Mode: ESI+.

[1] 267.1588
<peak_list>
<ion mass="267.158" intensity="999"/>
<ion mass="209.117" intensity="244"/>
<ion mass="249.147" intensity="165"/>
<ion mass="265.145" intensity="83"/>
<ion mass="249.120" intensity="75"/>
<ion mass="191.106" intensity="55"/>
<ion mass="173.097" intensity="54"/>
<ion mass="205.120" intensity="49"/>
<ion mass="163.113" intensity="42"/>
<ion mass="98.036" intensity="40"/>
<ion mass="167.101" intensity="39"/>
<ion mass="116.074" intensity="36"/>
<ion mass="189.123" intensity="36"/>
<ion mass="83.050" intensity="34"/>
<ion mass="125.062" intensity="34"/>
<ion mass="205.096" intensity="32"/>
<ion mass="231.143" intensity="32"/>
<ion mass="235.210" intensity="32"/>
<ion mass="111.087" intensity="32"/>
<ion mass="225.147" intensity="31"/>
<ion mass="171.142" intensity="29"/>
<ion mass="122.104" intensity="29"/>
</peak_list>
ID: Ion C15H23O4+, likely [M+H]+ of C15H22O4; structure open. RT = 187 s

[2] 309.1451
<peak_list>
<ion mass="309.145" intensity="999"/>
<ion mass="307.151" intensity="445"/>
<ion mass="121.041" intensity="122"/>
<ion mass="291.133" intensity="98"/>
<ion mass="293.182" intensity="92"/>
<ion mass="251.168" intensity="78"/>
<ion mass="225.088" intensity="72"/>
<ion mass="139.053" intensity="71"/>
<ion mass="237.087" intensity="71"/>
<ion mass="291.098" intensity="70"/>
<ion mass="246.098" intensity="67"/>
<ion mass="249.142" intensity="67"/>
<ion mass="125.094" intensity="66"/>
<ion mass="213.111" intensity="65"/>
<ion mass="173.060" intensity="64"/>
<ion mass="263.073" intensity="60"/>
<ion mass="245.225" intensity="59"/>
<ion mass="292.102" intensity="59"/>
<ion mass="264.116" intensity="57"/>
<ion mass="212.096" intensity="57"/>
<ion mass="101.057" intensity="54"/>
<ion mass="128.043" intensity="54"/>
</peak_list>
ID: Ion formula probably C15H21N2O5+. A better scan would help confirm this. RT = 181 s

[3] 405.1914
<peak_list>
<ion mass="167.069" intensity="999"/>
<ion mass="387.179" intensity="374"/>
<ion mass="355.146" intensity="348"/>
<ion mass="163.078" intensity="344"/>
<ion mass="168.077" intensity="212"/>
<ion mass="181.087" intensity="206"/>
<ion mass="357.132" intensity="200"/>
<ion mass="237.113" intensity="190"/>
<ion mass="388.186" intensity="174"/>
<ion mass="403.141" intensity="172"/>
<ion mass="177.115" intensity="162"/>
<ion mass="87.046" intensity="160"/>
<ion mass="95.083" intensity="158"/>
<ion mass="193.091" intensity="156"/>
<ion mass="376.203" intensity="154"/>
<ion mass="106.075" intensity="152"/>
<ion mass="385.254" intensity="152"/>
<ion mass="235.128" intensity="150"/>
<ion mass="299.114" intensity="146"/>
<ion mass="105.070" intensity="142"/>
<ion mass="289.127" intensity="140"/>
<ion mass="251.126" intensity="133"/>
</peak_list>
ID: Ion formula probably C22H29O7+. (p = 0.63). RT = 182 s.
Peak formulas, by exact mass: 105.070 C8H9+ | 167.069 C9H11O3+ | 181.087 C10H13O3+ | 237.113 C13H17O4+ | 251.126 C14H19O4+ | 289.127 C13H21O7+ | 299.114 C14H19O7+ | 357.132 C20H21O6+ (loss of C2H8O) | 387.179 C22H27O6+ (loss of H2O)

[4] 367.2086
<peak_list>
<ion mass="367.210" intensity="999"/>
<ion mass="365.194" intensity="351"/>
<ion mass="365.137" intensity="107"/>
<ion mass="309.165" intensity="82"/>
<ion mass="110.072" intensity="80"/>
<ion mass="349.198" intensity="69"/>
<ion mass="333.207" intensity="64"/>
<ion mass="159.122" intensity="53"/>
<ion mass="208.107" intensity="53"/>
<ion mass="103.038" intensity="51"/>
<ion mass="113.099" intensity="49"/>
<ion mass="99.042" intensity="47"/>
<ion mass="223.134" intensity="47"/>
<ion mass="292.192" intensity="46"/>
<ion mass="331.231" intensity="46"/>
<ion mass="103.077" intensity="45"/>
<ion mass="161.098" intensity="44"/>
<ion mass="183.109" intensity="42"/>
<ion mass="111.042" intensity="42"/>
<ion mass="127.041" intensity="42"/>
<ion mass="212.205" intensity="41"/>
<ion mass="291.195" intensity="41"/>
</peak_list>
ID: Ion formula probably C18H32NaO6+. A better scan would help confirm this. RT = 190 s

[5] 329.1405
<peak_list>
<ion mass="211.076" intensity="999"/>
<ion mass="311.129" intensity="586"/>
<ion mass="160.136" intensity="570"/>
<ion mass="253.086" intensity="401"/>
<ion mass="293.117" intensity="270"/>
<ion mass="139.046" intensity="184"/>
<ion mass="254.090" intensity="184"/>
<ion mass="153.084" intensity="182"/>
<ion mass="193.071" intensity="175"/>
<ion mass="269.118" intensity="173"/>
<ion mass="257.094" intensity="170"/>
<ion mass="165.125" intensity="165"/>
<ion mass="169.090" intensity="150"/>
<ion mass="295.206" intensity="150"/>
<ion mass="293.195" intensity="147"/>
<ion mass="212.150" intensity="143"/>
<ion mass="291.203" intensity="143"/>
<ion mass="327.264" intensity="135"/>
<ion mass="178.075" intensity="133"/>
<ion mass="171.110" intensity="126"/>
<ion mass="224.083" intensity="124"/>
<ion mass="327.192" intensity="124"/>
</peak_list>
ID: Ion formula probably C19H21O5+. A better scan would help confirm this. Some main peaks are unassigned, so the spectrum may be mixed. RT = 191 s

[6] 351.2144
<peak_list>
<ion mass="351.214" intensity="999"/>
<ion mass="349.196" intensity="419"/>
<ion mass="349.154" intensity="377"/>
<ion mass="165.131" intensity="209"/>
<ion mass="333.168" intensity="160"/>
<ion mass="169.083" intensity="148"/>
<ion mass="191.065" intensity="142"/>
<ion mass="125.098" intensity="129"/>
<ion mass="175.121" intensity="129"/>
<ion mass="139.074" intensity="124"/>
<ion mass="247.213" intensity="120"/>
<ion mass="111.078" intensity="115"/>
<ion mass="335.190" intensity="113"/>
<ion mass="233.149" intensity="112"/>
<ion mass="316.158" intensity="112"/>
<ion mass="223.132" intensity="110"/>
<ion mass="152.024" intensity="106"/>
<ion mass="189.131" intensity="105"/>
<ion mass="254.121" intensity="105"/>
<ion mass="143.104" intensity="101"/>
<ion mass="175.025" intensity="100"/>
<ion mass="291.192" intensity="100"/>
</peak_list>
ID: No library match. No formula scored well. Precursor loses C2H4O2 to 291.192. RT = 192 s

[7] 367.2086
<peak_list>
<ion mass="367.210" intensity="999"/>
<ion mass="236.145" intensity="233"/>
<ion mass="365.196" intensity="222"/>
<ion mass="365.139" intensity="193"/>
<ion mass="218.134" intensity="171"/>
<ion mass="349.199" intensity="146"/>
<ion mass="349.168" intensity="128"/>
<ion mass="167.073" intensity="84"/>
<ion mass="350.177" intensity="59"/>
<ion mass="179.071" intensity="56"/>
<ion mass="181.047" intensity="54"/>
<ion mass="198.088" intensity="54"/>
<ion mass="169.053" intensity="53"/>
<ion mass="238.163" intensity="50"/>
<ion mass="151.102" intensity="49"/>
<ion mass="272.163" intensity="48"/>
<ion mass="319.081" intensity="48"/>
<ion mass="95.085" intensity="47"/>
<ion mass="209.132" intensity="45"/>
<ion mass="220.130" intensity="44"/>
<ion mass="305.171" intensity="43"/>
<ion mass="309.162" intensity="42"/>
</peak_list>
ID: Ion formula probably C18H32NaO6+. A better scan would help confirm this. RT = 183 s

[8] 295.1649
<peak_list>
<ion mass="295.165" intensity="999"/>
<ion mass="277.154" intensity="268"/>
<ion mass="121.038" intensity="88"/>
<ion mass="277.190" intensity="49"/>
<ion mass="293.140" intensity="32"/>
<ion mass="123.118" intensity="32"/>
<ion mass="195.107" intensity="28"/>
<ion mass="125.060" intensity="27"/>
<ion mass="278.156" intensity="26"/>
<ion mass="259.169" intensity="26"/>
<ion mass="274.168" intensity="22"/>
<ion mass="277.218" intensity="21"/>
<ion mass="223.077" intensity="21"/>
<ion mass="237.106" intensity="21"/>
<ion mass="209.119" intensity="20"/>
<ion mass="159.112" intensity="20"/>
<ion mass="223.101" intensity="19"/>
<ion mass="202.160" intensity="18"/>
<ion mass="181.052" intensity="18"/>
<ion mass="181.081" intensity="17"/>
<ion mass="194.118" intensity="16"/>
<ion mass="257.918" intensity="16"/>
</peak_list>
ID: Ion formula probably C15H23N2O4+. (p = 0.62). RT = 191 s.
Peak formulas, by exact mass: 121.038 C6H5N2O+ | 123.118 C9H15+ | 125.060 C7H9O2+ | 159.112 C7H15N2O2+ | 194.118 C11H16NO2+ | 202.160 C14H20N+ (loss of CH3NO4) | 277.154 C15H21N2O3+ (loss of H2O) | 295.165 C15H23N2O4+ precursor

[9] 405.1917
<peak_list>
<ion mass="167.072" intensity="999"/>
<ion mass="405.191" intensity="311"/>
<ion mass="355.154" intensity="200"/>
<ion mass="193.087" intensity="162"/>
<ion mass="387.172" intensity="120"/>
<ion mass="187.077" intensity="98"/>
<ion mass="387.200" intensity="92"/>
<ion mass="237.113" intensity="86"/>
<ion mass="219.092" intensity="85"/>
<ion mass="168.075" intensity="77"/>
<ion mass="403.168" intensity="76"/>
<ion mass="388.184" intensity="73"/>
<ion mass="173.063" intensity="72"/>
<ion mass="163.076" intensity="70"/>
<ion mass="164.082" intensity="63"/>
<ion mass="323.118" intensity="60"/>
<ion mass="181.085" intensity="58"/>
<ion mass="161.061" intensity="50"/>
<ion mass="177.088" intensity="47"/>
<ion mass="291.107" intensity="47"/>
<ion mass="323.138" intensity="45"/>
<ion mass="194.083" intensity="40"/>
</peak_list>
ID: Ion C22H29O7+, likely [M+H]+ of C22H28O7; structure open. RT = 182 s

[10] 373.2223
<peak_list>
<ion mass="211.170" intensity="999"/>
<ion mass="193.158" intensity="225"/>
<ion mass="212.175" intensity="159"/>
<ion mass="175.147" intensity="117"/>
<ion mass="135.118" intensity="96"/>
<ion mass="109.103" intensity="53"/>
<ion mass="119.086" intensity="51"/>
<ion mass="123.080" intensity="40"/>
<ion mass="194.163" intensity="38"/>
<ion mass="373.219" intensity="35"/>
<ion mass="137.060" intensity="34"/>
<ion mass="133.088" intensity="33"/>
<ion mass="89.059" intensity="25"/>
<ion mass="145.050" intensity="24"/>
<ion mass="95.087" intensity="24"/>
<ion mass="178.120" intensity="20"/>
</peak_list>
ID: [M+H]+ of C19H32O7; a weak lead is CC1=C(CCC(C)OC2OC(CO)C(O)C(O)C2O)C(C)(C)CC(=O)C1 or something close to it. (p = 0.54). RT = 188 s.
Peak formulas, by exact mass: 119.086 C9H11+ | 175.147 C13H19+ | 193.158 C13H21O+ | 211.170 C13H23O2+ | 373.219 C19H33O7+ precursor
Structure candidates for C19H32O7 [M+H]+, most likely first: CC1=C(CCC(C)OC2OC(CO)C(O)C(O)C2O)C(C)(C)CC(=O)C1: 0.54 | not listed: 0.46

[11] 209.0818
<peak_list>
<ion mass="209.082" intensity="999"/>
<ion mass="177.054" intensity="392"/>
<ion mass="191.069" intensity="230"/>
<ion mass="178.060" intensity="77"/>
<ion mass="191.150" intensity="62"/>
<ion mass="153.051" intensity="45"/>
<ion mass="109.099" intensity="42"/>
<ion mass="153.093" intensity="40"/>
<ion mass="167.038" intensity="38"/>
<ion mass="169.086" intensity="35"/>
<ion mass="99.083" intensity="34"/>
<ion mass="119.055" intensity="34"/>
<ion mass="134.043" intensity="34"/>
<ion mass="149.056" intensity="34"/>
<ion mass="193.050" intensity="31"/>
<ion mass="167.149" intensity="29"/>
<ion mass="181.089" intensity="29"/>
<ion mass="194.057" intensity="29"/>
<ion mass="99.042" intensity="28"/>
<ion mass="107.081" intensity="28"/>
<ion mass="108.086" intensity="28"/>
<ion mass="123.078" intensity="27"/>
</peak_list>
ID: Ion C11H13O4+, likely [M+H]+ of C11H12O4; structure open. (p = 0.83). RT = 184 s.
Peak formulas, by exact mass: 177.054 C10H9O3+ (loss of CH4O) | 191.069 C11H11O3+ (loss of H2O) | 193.050 C10H9O4+ (loss of CH4) | 209.082 C11H13O4+ precursor
Structure candidates for C11H12O4 [M+H]+, most likely first: Sinapaldehyde, COc1cc(C=CC=O)cc(OC)c1O: 0.04 | 3-(4-methoxycarbonylphenyl)propanoic acid, COC(=O)c1ccc(CCC(=O)O)cc1: 0.03 | COC(=O)C1=CC2OC1(C)C1(CC1)C2=O: 0.03 | not listed: 0.90

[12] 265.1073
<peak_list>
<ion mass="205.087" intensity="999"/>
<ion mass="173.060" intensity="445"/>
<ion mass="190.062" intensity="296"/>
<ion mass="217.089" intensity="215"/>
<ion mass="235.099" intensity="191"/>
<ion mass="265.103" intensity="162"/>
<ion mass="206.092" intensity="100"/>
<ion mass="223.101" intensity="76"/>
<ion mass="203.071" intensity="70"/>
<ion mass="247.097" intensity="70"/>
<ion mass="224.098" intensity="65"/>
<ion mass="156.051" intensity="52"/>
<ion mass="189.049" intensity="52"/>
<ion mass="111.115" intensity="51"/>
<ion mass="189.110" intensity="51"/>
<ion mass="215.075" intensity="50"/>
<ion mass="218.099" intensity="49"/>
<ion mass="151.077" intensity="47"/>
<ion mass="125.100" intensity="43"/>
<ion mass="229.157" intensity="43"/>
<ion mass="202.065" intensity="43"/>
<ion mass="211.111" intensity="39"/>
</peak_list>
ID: Ion formula C14H17O5+; adduct and structure open. A better scan would help confirm this. RT = 182 s

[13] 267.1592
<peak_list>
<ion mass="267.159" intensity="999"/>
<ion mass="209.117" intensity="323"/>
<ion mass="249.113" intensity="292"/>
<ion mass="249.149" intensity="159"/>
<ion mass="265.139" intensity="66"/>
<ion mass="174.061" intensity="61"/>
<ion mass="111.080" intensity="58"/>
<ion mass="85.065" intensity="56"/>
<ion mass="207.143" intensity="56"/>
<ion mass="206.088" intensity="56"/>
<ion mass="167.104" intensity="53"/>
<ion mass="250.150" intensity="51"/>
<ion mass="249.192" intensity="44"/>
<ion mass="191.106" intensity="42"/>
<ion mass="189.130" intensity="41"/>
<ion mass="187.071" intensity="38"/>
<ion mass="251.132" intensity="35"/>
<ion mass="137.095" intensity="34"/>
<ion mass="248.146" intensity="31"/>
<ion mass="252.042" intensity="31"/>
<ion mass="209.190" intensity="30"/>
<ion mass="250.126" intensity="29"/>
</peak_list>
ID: Ion C15H23O4+, likely [M+H]+ of C15H22O4; structure open. RT = 189 s

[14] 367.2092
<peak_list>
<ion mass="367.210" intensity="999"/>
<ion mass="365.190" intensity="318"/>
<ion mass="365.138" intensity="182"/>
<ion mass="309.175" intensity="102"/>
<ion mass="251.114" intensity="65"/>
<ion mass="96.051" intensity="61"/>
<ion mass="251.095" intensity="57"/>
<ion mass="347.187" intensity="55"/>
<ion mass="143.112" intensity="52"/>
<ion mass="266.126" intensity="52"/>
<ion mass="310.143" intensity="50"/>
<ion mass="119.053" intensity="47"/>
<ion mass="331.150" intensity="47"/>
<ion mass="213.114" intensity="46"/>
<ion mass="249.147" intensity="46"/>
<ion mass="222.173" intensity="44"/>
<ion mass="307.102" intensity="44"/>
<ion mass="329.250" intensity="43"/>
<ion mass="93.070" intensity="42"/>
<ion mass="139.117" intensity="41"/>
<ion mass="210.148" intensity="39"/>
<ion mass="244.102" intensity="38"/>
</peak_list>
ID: Ion formula probably C18H32NaO6+. A better scan would help confirm this. RT = 189 s

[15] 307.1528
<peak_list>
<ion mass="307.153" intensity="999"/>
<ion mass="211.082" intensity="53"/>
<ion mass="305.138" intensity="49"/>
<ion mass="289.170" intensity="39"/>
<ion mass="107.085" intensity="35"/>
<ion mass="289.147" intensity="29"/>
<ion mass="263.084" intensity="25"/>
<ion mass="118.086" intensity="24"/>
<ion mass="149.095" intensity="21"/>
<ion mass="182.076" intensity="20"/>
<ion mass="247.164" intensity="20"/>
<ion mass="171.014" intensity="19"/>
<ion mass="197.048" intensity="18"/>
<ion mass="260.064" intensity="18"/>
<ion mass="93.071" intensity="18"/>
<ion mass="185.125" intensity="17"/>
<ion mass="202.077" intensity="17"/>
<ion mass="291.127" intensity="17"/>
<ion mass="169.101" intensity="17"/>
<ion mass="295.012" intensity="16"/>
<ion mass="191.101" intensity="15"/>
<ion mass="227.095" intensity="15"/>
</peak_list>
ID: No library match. No formula scored well. Fragments with one fitting formula: 169.101 C13H13+, 118.086 C5H12NO2+, 107.085 C8H11+. RT = 186 s

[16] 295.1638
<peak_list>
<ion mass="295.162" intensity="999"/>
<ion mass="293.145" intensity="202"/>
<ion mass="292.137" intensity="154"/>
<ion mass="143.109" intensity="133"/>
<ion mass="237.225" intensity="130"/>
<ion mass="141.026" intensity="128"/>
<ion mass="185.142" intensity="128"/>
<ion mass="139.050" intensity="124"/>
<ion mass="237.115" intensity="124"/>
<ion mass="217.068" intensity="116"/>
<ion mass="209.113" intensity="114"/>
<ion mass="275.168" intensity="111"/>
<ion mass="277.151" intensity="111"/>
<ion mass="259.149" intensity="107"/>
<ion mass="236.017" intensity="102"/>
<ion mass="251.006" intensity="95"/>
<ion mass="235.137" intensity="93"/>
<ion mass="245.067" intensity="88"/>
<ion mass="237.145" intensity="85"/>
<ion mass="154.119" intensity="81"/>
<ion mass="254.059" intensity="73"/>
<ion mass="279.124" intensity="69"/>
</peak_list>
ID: Ion formula probably C15H23N2O4+. A better scan would help confirm this. RT = 187 s

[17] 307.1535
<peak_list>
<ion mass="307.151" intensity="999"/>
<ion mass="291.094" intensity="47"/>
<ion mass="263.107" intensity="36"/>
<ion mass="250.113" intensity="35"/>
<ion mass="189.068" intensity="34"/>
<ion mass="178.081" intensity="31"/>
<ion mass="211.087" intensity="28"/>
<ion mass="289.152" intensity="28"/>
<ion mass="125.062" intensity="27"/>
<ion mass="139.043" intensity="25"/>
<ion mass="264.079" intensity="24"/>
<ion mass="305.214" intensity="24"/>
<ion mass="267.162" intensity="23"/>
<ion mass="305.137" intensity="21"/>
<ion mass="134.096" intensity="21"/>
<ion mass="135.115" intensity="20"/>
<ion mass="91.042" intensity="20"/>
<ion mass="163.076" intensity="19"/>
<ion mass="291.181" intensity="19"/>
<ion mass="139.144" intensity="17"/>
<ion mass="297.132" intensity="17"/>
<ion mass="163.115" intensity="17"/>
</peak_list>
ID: Ion formula probably C17H23O5+. A better scan would help confirm this. RT = 184 s

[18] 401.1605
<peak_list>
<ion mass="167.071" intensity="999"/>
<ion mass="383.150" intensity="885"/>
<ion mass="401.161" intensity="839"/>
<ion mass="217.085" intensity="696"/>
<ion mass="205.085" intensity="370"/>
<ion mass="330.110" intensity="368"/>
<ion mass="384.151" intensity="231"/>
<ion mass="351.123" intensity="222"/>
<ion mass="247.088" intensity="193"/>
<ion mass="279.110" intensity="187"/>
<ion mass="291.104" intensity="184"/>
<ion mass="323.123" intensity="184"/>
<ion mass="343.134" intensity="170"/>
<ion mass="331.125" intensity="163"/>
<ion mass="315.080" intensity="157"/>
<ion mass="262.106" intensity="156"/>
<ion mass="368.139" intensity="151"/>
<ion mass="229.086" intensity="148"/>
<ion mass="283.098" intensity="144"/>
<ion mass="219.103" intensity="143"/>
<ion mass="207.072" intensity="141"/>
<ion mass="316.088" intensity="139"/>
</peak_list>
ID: Ion formula probably C22H25O7+. Likely class: Furanoid lignans. (p = 0.69). RT = 184 s.
Peak formulas, by exact mass: 167.071 C9H11O3+ | 205.085 C12H13O3+ | 217.085 C13H13O3+ | 219.103 C13H15O3+ | 229.086 C14H13O3+ | 283.098 C17H15O4+ | 291.104 C19H15O3+ | 351.123 C21H19O5+ (loss of CH6O2) | 383.150 C22H23O6+ (loss of H2O) | 401.161 C22H25O7+ precursor
Structure candidates for C22H26O8 [M+H-H2O]+, most likely first: syringaresinol, COc1cc(C2OCC3C(c4cc(OC)c(O)c(OC)c4)OCC23)cc(OC)c1O: 0.30 | not listed: 0.70

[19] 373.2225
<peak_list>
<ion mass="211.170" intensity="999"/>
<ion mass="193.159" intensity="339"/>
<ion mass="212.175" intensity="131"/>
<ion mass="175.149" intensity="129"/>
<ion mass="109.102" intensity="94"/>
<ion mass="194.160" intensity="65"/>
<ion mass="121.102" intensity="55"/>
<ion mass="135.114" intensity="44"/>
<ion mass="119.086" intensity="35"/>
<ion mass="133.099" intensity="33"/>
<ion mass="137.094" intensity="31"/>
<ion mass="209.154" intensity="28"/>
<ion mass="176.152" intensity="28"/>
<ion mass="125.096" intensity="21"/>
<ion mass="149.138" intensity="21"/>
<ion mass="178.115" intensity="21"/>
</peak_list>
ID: [M+H]+ of C19H32O7; a weak lead is CC1=C(CCC(C)OC2OC(CO)C(O)C(O)C2O)C(C)(C)CC(=O)C1 or something close to it. (p = 0.54). RT = 187 s.
Peak formulas, by exact mass: 109.102 C8H13+ | 121.102 C9H13+ | 175.149 C13H19+ | 193.159 C13H21O+ | 211.170 C13H23O2+
Structure candidates for C19H32O7 [M+H]+, most likely first: CC1=C(CCC(C)OC2OC(CO)C(O)C(O)C2O)C(C)(C)CC(=O)C1: 0.54 | not listed: 0.46

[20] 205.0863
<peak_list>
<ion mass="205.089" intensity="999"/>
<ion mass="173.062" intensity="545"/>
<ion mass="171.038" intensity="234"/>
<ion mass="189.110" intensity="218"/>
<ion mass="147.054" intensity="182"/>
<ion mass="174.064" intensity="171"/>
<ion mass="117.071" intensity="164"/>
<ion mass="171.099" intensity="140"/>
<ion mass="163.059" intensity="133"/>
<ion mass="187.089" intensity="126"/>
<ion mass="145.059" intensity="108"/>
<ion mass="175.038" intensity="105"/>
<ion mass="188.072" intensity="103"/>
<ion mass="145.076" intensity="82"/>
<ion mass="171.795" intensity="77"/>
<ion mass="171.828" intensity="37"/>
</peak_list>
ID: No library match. No formula scored well. Precursor loses H2S to 171.099. Fragments with one fitting formula: 117.071 C9H9+. RT = 185 s

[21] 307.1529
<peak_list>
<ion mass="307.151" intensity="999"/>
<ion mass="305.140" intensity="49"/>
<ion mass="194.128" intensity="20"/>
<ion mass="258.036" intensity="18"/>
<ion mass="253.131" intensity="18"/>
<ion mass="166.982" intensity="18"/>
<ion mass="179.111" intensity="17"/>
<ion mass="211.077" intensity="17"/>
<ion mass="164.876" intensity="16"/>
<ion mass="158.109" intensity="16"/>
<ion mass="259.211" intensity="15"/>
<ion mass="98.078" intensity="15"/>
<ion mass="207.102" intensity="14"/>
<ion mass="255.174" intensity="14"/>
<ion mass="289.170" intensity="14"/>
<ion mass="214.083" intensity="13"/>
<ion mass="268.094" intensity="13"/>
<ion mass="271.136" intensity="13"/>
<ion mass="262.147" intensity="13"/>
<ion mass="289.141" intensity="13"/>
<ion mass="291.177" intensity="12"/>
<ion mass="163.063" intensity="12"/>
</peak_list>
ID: Ion formula probably C17H23O5+. RT = 188 s

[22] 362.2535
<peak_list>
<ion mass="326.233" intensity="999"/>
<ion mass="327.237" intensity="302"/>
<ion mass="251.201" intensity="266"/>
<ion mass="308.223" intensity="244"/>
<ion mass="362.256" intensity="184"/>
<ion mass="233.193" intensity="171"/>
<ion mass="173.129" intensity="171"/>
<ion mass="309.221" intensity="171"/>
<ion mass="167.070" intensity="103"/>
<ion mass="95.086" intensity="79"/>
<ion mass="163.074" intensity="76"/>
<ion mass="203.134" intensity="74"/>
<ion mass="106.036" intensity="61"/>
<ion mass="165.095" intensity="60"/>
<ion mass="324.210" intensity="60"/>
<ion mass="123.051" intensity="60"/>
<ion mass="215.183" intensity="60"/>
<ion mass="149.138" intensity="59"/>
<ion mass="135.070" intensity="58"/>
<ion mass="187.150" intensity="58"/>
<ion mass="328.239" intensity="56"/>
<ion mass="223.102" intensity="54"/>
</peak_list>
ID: Ion formula probably C18H36NO6+. A better scan would help confirm this. (p = 0.81). RT = 191 s.
Peak formulas, by exact mass: 95.086 C7H11+ | 163.074 C10H11O2+ | 167.070 C9H11O3+ | 251.201 C16H27O2+ | 308.223 C18H30NO3+ (loss of 3 H2O) | 326.233 C18H32NO4+ (loss of 2 H2O) | 362.256 C18H36NO6+ precursor

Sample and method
Organism: Homo sapiens
Mass spectrometer: maXis
Preparation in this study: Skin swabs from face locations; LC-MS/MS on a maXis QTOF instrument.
Material: facial skin swab
Time: day 1, 0 hours after first use
Treatment: Colgate facial cleanser
Study: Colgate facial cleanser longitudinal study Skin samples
